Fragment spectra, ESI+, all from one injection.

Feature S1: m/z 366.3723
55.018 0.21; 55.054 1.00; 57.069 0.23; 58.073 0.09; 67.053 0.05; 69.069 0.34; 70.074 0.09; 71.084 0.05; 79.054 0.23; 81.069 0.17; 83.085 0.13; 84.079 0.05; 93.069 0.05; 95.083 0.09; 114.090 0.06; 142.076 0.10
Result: Composition C24H48NO+; not identified further. A better scan would help confirm this. tR 9.8 min.
Fragment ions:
- 83.085 C6H11+
- 81.069 C6H9+
- 79.054 C6H7+
- 69.069 C5H9+
- 57.069 C4H9+
- 55.054 C4H7+
- 55.018 C3H3O+

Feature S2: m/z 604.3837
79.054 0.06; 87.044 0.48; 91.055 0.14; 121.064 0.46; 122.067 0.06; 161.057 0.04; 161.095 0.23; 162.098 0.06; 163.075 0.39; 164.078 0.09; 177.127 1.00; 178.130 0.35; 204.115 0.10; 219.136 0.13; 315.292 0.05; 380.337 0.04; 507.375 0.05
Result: Likely Cc1cc(CCC(=O)OCCOCCOCCOC(=O)CCc2cc(C)c(O)c(C(C)(C)C)c2)cc(C(C)(C)C)c1O (C34H50O8, [M+NH4]+). tR 9.7 min.
Fragment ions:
- 204.115 C13H16O2+•
- 177.127 C12H17O+ (piece *Cc1cc(C)c(O)c(C(C)(C)C)c1)
- 163.075 C10H11O2+
- 161.095 C11H13O+
- 121.064 C8H9O+
- 91.055 C7H7+ benzyl/tropylium
- 87.044 C4H7O2+
- 79.054 C6H7+
Chance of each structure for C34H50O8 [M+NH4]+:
- Cc1cc(CCC(=O)OCCOCCOCCOC(=O)CCc2cc(C)c(O)c(C(C)(C)C)c2)cc(C(C)(C)C)c1O 0.71
- Cc1cc(CCC(=O)OCCOCCOCCOC(=O)CCc2cc(C)c(O)c(C(C)(C)C)c2)cc(CC(C)C)c1O 0.03
- something else 0.26

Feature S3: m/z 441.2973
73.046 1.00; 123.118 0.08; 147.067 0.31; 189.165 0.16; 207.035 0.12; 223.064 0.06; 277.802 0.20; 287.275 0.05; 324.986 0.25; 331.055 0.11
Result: Composition C26H42NaO4+; not identified further. This ion alone may not settle the call. Much of the strong signal is not assigned to this ion. tR 9.7 min.

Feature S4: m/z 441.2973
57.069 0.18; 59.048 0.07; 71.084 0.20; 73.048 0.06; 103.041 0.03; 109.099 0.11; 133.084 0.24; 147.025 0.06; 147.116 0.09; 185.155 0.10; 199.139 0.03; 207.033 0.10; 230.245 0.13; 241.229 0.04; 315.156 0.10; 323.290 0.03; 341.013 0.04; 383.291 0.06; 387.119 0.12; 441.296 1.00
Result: Ion formula probably C26H42NaO4+. tR 9.9 min.

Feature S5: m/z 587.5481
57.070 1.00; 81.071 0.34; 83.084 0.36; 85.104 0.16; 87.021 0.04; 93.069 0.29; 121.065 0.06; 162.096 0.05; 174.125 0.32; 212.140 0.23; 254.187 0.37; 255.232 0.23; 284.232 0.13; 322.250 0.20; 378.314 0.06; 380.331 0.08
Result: Ion C36H72N2NaO2+, likely [M+Na]+ of C36H72N2O2; structure open. This ion alone may not settle the call. tR 9.7 min.
Fragment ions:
- 255.232 C16H31O2+
- 174.125 C10H17NNa+
- 121.065 C8H9O+
- 93.069 C7H9+
- 57.070 C4H9+

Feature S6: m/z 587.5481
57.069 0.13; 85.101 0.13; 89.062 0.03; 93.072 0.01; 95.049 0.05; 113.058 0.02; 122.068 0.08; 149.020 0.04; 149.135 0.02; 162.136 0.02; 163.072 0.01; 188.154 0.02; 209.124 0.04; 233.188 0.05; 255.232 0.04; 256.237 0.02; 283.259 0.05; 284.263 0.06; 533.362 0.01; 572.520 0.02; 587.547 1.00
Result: Ion formula probably C36H72N2NaO2+. This ion alone may not settle the call. tR 9.7 min.
Fragment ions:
- 587.547 C36H72N2NaO2+ precursor
- 255.232 C16H31O2+
- 233.188 C14H26NaO+
- 163.072 C8H12NaO2+
- 113.058 C4H10NaO2+
- 95.049 C6H7O+
- 85.101 C6H13+
- 57.069 C4H9+

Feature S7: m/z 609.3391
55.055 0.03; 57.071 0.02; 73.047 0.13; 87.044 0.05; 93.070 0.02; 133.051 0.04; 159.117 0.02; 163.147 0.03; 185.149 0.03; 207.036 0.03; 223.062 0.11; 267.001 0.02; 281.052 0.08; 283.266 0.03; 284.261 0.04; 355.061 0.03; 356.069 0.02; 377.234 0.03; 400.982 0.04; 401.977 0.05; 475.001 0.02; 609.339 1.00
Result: Ion formula probably C34H50NaO8+. A better scan would help confirm this. tR 9.9 min.

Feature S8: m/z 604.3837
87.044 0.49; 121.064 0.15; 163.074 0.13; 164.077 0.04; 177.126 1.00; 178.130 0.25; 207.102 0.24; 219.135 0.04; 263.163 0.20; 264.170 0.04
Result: Likely Cc1cc(CCC(=O)OCCOCCOCCOC(=O)CCc2cc(C)c(O)c(C(C)(C)C)c2)cc(C(C)(C)C)c1O (C34H50O8, [M+NH4]+). Class: Benzene and substituted derivatives. tR 9.7 min.
Fragment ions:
- 263.163 C16H23O3+ (piece *CCOC(=O)CCc1cc(C)c(O)c(C(C)(C)C)c1)
- 207.102 C12H15O3+
- 177.126 C12H17O+ (piece *Cc1cc(C)c(O)c(C(C)(C)C)c1)
- 121.064 C8H9O+
- 87.044 C4H7O2+
Chance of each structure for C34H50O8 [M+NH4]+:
- Cc1cc(CCC(=O)OCCOCCOCCOC(=O)CCc2cc(C)c(O)c(C(C)(C)C)c2)cc(C(C)(C)C)c1O 0.84
- something else 0.16

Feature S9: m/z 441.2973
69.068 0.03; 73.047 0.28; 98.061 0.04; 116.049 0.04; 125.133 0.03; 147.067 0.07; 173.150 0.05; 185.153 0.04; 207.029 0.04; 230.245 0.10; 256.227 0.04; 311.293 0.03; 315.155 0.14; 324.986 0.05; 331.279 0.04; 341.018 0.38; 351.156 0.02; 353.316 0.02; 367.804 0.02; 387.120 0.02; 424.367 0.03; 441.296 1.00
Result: Composition C26H42NaO4+; not identified further. This ion alone may not settle the call. tR 9.7 min.

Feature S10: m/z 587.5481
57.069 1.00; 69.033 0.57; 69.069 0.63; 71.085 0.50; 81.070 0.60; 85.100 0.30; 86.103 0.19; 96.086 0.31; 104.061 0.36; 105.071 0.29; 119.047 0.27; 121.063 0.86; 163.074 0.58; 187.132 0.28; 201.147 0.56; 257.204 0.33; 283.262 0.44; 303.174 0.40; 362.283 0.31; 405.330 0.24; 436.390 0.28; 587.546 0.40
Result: Ion formula probably C36H72N2NaO2+. This ion alone may not settle the call. tR 9.7 min.

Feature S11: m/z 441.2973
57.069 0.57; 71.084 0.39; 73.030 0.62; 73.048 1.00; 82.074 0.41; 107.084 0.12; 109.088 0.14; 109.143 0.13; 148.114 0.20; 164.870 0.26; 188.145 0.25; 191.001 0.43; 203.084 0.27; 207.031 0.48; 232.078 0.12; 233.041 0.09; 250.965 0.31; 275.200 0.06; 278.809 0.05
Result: Ion formula probably C26H42NaO4+. A better scan would help confirm this. Much of the strong signal is not assigned to this ion. tR 9.9 min.

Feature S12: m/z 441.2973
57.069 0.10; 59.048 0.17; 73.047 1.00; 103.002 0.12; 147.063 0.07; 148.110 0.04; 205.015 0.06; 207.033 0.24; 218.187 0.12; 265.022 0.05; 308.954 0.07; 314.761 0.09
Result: Ion formula probably C26H42NaO4+. A better scan would help confirm this. Much of the strong signal is not assigned to this ion. tR 9.7 min.

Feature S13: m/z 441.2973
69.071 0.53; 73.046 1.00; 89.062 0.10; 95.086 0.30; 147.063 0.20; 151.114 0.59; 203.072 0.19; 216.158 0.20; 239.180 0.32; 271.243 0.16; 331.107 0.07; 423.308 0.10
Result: Ion formula probably C26H42NaO4+. Much of the strong signal is not assigned to this ion. tR 9.7 min.

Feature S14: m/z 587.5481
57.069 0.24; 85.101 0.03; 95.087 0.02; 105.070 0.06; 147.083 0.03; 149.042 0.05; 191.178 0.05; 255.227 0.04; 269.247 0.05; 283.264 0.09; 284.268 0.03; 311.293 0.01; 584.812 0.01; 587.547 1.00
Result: Ion C36H72N2NaO2+, likely [M+Na]+ of C36H72N2O2; structure open. This ion alone may not settle the call. tR 9.7 min.
Fragment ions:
- 587.547 C36H72N2NaO2+ precursor
- 311.293 C20H39O2+
- 283.264 C18H35O2+
- 269.247 C17H33O2+
- 191.178 C14H23+
- 105.070 C8H9+
- 85.101 C6H13+
- 57.069 C4H9+

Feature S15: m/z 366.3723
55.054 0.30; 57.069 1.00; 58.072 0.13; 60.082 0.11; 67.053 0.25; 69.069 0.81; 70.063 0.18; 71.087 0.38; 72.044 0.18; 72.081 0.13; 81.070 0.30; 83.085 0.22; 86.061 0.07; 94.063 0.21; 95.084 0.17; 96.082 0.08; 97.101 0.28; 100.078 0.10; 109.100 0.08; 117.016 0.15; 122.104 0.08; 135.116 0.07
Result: Ion C24H48NO+, likely [M+H]+ of C24H47NO; structure open. Class: Fatty Acyls. tR 9.8 min.
Fragment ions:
- 135.116 C10H15+
- 97.101 C7H13+
- 83.085 C6H11+
- 81.070 C6H9+
- 72.081 C4H10N+
- 72.044 C3H6NO+
- 69.069 C5H9+
- 60.082 C3H10N+
- 57.069 C4H9+
- 55.054 C4H7+

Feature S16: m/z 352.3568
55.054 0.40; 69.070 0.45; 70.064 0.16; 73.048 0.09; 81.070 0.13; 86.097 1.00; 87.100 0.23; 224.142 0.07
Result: Ion C23H46NO+, likely [M+H]+ of C23H45NO; structure open. A better scan would help confirm this. tR 9.9 min.
Fragment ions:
- 86.097 C5H12N+
- 81.070 C6H9+
- 70.064 C4H8N+
- 69.070 C5H9+
- 55.054 C4H7+
Chance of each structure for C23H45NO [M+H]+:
- 1-piperidin-1-yloctadecan-1-one, CCCCCCCCCCCCCCCCCC(=O)N1CCCCC1 (in silico) 0.12
- something else 0.88

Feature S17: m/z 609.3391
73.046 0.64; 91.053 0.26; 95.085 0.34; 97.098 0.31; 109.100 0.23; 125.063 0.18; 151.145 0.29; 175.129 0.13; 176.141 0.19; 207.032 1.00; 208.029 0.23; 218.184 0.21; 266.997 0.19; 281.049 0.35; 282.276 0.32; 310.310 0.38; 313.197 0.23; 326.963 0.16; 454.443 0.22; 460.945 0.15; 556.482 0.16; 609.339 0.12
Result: Ion formula probably C34H50NaO8+. A better scan would help confirm this. Much of the strong signal is not assigned to this ion. tR 9.7 min.

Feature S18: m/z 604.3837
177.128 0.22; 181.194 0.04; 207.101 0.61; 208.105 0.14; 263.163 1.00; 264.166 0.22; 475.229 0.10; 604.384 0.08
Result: Likely Cc1cc(CCC(=O)OCCOCCOCCOC(=O)CCc2cc(C)c(O)c(C(C)(C)C)c2)cc(C(C)(C)C)c1O (C34H50O8, [M+NH4]+). tR 9.7 min.
Fragment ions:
- 604.384 C34H54NO8+ precursor
- 263.163 C16H23O3+ (piece *CCOC(=O)CCc1cc(C)c(O)c(C(C)(C)C)c1)
- 207.101 C12H15O3+
- 181.194 C13H25+
- 177.128 C12H17O+ (piece *Cc1cc(C)c(O)c(C(C)(C)C)c1)
Chance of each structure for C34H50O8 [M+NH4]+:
- Cc1cc(CCC(=O)OCCOCCOCCOC(=O)CCc2cc(C)c(O)c(C(C)(C)C)c2)cc(C(C)(C)C)c1O 0.73
- Cc1cc(O)c(C(C)(C)C)cc1CCC(=O)OCCOCCOCCOC(=O)CCc1cc(C(C)(C)C)c(O)cc1C 0.05
- something else 0.22

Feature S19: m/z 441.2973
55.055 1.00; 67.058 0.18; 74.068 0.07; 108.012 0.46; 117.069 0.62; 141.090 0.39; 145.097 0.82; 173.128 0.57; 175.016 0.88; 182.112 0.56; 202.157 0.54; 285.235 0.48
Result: Composition C26H42NaO4+; not identified further. A better scan would help confirm this. tR 9.7 min.

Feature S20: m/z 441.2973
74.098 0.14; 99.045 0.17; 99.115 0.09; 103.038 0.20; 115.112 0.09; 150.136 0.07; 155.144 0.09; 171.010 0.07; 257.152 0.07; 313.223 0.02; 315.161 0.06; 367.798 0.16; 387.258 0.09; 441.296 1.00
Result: Ion formula probably C26H42NaO4+. A better scan would help confirm this. tR 9.9 min.

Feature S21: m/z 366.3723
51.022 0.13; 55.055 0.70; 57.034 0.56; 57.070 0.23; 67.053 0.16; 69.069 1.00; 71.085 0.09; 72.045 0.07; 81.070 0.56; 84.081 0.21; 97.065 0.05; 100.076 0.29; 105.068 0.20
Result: Ion C24H48NO+, likely [M+H]+ of C24H47NO; structure open. A better scan would help confirm this. tR 9.8 min.
Fragment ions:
- 100.076 C5H10NO+
- 97.065 C6H9O+
- 84.081 C5H10N+
- 81.070 C6H9+
- 72.045 C3H6NO+
- 71.085 C5H11+
- 69.069 C5H9+
- 57.070 C4H9+
- 57.034 C3H5O+

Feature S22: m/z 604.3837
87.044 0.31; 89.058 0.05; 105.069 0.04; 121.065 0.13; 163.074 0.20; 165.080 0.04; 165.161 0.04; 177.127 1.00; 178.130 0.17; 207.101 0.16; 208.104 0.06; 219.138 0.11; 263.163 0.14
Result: [M+NH4]+ of C34H50O8; best candidate, uncertain: Cc1cc(CCC(=O)OCCOCCOCCOC(=O)CCc2cc(C)c(O)c(C(C)(C)C)c2)cc(C(C)(C)C)c1O. tR 9.7 min.
Fragment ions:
- 263.163 C16H23O3+
- 219.138 C14H19O2+
- 207.101 C12H15O3+
- 177.127 C12H17O+
- 121.065 C8H9O+
- 105.069 C8H9+
- 87.044 C4H7O2+
Chance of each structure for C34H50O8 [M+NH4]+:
- Cc1cc(CCC(=O)OCCOCCOCCOC(=O)CCc2cc(C)c(O)c(C(C)(C)C)c2)cc(C(C)(C)C)c1O 0.69
- Cc1cc(CCC(=O)OCCOCCOCCOC(=O)CCc2cc(C)c(O)c(C(C)(C)C)c2)cc(CC(C)C)c1O 0.03
- something else 0.28

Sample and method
Source: Tunicata
Acquired on: 6545 Q-TOF LC/MS
Preparation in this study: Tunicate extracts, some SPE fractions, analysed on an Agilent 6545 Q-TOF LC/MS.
Method: Agilent 6545 Q-TOF LC/MS
Material: tunicate
Dataset: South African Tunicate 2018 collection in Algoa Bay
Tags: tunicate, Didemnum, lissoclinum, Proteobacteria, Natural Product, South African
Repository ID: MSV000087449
